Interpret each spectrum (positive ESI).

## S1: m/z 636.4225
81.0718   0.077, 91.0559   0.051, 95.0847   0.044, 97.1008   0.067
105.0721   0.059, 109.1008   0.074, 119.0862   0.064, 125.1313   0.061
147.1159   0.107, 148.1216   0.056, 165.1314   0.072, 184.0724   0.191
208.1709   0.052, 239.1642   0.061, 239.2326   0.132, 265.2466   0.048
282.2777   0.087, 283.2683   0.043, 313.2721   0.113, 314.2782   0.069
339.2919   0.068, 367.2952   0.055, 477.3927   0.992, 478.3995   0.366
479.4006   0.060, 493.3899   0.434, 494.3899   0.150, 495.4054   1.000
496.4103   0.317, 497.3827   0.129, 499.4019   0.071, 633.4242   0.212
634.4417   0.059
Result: Neutral losses: C2H8NO4P to 495.4054. Small ions: 119.0862 C9H11+, 109.1008 C8H13+, 97.1008 C7H13+. Tentative formulas, best first: C34H58N3O8+ (score 0.27, explains 74%). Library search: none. Retention 8.1 min.

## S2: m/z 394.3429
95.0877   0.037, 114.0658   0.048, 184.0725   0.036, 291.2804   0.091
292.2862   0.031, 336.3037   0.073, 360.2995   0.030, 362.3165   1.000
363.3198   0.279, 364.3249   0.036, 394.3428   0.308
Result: Neutral losses: CH4O to 362.3165. Tentative formulas, best first: C23H44N3O2+ (score 0.28, explains 44%). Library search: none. Retention 8.1 min.

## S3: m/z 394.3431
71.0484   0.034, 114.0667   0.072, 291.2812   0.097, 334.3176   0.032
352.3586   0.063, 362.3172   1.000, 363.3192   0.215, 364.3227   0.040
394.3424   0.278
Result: Neutral losses: CH4O to 362.3172. Tentative formulas, best first: C23H44N3O2+ (score 0.50, explains 57%). If right, neutral C23H43N3O2, [M+H]+. Assuming C23H44N3O2+: fragment formulas: 362.3172 C22H40N3O+, 291.2812 C19H35N2+, 114.0667 C4H8N3O+. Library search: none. Retention 8.1 min.

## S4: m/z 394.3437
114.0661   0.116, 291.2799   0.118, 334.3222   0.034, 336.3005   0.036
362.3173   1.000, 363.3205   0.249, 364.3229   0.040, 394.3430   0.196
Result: Neutral losses: CH4O to 362.3173. Tentative formulas, best first: C23H44N3O2+ (score 0.69, explains 72%). If right, neutral C23H43N3O2, [M+H]+. Assuming C23H44N3O2+: fragment formulas: 362.3173 C22H40N3O+, 291.2799 C19H35N2+, 114.0661 C4H8N3O+. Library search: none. Retention 8.2 min.

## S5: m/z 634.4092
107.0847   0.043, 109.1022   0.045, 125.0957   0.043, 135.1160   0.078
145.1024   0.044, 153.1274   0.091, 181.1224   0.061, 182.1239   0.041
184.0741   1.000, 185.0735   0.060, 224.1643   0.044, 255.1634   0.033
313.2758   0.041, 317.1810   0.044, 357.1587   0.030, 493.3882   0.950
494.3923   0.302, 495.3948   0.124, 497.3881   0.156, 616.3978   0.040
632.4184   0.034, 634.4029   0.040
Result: Best ion formula, uncertain: C32H61NO9P+. Likely class: Glycerophospholipids. A better scan would help confirm this. Retention 8.3 min.

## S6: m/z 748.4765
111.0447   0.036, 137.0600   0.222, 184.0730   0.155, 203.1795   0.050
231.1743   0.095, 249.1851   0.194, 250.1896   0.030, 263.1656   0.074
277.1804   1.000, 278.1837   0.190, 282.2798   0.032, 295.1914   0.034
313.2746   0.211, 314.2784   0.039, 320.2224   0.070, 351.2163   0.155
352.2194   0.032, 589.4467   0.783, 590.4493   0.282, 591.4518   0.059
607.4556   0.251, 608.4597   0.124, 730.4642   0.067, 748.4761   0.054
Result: Fragment formulas: 589.4467 C36H61O6+, 351.2163 C20H31O5+, 313.2746 C19H37O3+, 277.1804 C17H25O3+, 249.1851 C16H25O2+, 137.0600 C8H9O2+. Best ion formula, uncertain: C38H71NO11P+. Retention 8.4 min.

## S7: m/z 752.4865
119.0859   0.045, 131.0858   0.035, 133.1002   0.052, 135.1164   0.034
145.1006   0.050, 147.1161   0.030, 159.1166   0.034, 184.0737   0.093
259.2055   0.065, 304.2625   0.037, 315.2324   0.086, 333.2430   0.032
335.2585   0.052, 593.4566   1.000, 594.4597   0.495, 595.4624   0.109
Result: Best ion formula, uncertain: C41H71NO9P+. Retention 8.5 min.

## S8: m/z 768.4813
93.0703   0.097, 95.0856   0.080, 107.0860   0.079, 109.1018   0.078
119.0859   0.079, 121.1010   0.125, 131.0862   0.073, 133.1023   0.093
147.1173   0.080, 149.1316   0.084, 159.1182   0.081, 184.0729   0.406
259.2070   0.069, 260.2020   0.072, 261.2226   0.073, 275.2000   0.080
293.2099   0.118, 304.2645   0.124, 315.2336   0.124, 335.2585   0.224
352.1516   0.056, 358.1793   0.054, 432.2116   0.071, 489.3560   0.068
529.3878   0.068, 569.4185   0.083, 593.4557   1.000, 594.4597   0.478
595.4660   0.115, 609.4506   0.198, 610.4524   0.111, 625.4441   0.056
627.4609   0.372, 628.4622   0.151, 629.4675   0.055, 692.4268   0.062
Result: Neutral losses: C2H8NO4P to 627.4609. Fragment formulas: 335.2585 C21H35O3+, 315.2336 C21H31O2+, 304.2645 C20H34NO+, 184.0729 C5H15NO4P+, 121.1010 C9H13+, 93.0703 C7H9+. Best ion formula, uncertain: C41H71NO10P+. Retention 8.6 min.

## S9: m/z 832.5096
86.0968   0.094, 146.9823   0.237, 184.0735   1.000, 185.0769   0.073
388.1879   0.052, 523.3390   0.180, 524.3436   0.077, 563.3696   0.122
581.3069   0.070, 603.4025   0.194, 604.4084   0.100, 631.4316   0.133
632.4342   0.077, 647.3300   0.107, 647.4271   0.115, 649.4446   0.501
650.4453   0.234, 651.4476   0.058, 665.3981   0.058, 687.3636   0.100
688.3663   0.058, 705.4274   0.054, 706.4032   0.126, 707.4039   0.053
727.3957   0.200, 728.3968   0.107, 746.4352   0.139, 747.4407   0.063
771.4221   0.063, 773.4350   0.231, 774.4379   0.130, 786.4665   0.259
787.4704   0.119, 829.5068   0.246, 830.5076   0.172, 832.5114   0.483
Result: Neutral losses: C2H6O to 786.4665, C3H9N to 773.4350. Fragment formulas: 773.4350 C41H67NaO10P+, 563.3696 C27H57NaO8P+, 146.9823 C2H5NaO4P+. Best ion formula, uncertain: C44H76NNaO10P+. Retention 8.7 min.

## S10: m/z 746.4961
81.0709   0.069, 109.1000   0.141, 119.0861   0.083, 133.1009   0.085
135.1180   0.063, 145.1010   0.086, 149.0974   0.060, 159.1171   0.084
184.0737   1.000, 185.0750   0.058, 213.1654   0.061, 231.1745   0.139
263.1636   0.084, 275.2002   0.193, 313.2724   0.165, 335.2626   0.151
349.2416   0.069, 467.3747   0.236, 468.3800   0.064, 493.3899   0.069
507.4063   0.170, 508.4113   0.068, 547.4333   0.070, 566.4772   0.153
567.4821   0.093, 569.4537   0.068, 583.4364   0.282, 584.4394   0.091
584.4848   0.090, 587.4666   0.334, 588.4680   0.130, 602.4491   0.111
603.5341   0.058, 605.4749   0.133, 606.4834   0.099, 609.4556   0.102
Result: Fragment formulas: 587.4666 C37H63O5+, 566.4772 C34H64NO5+, 507.4063 C31H55O5+, 467.3747 C28H51O5+, 275.2002 C18H27O2+, 184.0737 C5H15NO4P+. Best ion formula, uncertain: C39H73NO10P+. Likely class: Glycerophospholipids. Retention 8.8 min.

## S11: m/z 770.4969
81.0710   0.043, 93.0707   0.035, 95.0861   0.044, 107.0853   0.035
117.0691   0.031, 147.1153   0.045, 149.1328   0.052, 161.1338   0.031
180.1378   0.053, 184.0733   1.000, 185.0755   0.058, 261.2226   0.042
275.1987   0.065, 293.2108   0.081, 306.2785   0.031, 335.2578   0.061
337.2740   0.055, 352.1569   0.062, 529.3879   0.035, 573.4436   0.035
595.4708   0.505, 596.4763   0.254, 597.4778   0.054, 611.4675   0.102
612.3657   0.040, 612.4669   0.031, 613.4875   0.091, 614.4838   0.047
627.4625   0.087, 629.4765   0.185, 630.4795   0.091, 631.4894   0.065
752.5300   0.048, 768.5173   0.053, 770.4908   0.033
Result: Neutral losses: C2H8NO4P to 629.4765. Assigned ions: 631.4894 C39H68O4P+, 595.4708 C32H68O7P+, 337.2740 C21H37O3+, 335.2578 C21H35O3+, 293.2108 C18H29O3+, 184.0733 C5H15NO4P+. Best ion formula, uncertain: C41H73NO10P+. Retention 8.9 min.

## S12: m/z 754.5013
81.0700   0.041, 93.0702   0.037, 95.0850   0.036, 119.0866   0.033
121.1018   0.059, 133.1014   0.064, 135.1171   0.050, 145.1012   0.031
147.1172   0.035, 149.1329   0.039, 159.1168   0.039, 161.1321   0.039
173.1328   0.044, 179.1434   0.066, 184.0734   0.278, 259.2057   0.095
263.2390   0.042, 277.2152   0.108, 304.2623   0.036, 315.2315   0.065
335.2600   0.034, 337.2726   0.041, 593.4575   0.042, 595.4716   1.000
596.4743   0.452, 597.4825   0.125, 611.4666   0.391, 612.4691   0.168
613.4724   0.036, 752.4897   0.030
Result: Best ion formula, uncertain: C41H73NO9P+. Likely class: Glycerophospholipids. A better scan would help confirm this. Retention 8.9 min.

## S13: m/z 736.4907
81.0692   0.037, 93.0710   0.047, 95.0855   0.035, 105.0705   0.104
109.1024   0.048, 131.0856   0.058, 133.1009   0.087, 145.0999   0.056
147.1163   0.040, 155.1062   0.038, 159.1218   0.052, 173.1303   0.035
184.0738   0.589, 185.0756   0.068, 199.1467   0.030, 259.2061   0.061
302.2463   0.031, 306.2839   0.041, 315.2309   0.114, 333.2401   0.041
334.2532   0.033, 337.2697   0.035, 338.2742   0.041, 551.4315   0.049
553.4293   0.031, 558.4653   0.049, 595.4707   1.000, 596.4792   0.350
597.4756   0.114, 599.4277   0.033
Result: Neutral losses: C2H8NO4P to 595.4707. Main product ions: 558.4653 C32H65NO4P+, 259.2061 C18H27O+, 184.0738 C5H15NO4P+, 133.1009 C10H13+, 131.0856 C10H11+, 105.0705 C8H9+. Ion formula C41H71NO8P+; adduct and structure open. Retention 8.9 min.

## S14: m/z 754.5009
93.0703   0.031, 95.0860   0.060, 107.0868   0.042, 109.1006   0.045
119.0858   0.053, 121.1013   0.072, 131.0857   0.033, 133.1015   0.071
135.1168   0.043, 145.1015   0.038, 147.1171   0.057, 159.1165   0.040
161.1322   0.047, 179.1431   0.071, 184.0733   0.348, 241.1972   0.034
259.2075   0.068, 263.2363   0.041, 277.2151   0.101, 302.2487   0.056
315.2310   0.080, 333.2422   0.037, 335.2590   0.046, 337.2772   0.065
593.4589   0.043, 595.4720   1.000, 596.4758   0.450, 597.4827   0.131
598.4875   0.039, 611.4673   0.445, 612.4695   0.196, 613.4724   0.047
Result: Best ion formula, uncertain: C41H73NO9P+. A better scan would help confirm this. Retention 8.9 min.

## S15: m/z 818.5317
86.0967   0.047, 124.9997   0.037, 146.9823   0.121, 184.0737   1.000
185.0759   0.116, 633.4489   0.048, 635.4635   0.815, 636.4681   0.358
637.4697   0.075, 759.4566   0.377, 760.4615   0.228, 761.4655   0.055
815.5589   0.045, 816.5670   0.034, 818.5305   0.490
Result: Assigned ions: 759.4566 C41H69NaO9P+, 146.9823 C2H5NaO4P+, 86.0967 C5H12N+. Best ion formula, uncertain: C44H78NNaO9P+. Retention 8.9 min.

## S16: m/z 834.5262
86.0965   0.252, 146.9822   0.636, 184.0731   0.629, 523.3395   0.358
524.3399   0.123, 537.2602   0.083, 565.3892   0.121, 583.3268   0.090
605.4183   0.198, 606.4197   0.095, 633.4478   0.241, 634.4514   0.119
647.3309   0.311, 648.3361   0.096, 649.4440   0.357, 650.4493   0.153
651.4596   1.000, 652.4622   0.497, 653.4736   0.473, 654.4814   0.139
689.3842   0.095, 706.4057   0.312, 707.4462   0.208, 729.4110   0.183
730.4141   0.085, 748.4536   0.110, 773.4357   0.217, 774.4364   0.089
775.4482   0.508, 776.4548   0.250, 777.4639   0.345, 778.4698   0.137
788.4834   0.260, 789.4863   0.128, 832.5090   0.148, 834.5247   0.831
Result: Neutral losses: C2H6O to 788.4834. Peaks explained: 788.4834 C42H72NNaO9P+, 706.4057 C36H62NNaO9P+, 653.4736 C41H66O4P+, 647.3309 C33H53NaO9P+, 146.9822 C2H5NaO4P+, 86.0965 C5H12N+. Likely the lipid PC 36:5;O2 (C44H78NO10P, [M+Na]+). Retention 9.0 min.

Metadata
Source given for the study: food metagenome
Acquired on: maXis
Preparation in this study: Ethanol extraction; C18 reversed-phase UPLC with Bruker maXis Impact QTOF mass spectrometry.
Method: C18 RP-UPLC, Bruker maXis Impact QTOF
Extract: ethanol
Material: food
Title: ONR - Human Diet - QTOF
Tags: food
